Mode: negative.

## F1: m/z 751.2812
strong (>30%): 59.0138 [C2H3O2-] 71.0138 [C3H3O2-] 97.0294 [C5H5O2-] 99.0087 [C4H3O3-] 115.0401 [C5H7O3-] 491.1923 [C25H31O10-] 659.2339
medium (5-30%): 61.9882 72.9931 [C2HO3-] 85.0295 [C4H5O2-] 96.9602 101.0243 [C4H5O3-] 111.0451 [C6H7O2-] 113.0243 [C5H5O3-] 121.0294 [C7H5O2-] 123.0451 [C7H7O2-] 149.0607 [C9H9O2-] 165.0555 [C9H9O3-] 177.0192 [C9H5O4-] 193.0501 233.0091 411.0715 473.1808 492.1954 589.2269 603.3169 660.2343 719.1786
Annotation: Best ion formula, uncertain: C36H47O17-. Collision energy 27.5.

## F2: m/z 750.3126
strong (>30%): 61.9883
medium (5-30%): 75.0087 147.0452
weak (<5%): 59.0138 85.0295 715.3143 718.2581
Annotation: Fragments with one fitting formula: 75.0087 C2H3O3-. Ranked ion formulas (unconfirmed): C40H48NO13-, score 0.50. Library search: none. Collision energy 27.5.

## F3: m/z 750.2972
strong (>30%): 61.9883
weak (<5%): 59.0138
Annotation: Ranked ion formulas (unconfirmed): C29H53NO19P-, score 0.36. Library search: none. Collision energy 27.5.

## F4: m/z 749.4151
strong (>30%): 80.9652 [HO3S-] 749.4149 [precursor]
medium (5-30%): 71.0138 [C3H3O2-] 78.9859 [CH3O2S-] 79.9574 94.9808 [CH3O3S-] 148.9915 [C4H5O4S-] 164.9859 [C4H5O5S-] 194.9003 225.0072 [C6H9O7S-]
weak (<5%): 61.9882 78.9589 85.0294 [C4H5O2-] 87.0087 [C3H3O3-] 101.0246 [C4H5O3-] 106.9808 122.9757 [C2H3O4S-] 125.0245 134.9759 [C3H3O4S-] 152.9859 [C3H5O5S-] 196.8945 206.9969 255.2328 [C16H31O2-]
Annotation: A weak lead: SQDG 28:2;O, C37H66O13S, [M-H]-. Collision energy 27.5.

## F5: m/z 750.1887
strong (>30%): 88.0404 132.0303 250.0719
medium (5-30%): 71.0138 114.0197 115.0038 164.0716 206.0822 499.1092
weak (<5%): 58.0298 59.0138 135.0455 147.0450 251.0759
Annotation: Fragments with one fitting formula: 115.0038 C4H3O4-, 114.0197 C4H4NO3-, 88.0404 C3H6NO2-, 71.0138 C3H3O2-. No confident formula. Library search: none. Collision energy 27.5.

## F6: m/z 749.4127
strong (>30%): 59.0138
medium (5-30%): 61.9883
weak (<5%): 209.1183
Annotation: Fragments with one fitting formula: 59.0138 C2H3O2-. Ranked ion formulas (unconfirmed): C41H57N4O9-, score 0.10. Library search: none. Collision energy 27.5.

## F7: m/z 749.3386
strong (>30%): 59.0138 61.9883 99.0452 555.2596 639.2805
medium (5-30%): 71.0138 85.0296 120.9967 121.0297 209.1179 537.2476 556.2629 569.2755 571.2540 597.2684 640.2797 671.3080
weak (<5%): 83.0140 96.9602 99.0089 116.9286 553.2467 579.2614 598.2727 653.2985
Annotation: Fragments with one fitting formula: 99.0452 C5H7O2-, 85.0296 C4H5O2-, 71.0138 C3H3O2-, 59.0138 C2H3O2-. No confident formula. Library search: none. Collision energy 27.5.

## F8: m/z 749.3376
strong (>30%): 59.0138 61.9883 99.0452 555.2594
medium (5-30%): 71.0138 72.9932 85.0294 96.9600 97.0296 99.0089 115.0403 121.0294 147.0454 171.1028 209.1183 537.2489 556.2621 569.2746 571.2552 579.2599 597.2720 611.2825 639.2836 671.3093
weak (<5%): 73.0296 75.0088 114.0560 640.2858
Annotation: Fragments with one fitting formula: 171.1028 C9H15O3-, 121.0294 C7H5O2-, 115.0403 C5H7O3-, 99.0452 C5H7O2-, 99.0089 C4H3O3-, 97.0296 C5H5O2-, 85.0294 C4H5O2-, 72.9932 C2HO3-, 71.0138 C3H3O2-, 59.0138 C2H3O2-. No confident formula. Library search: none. Collision energy 27.5.

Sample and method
Organism listed for the study: Melia azedarach
Instrument: Q Exactive
Dataset: Reference metabolome of Melia azedarach, several tissues, redundant spectra removed
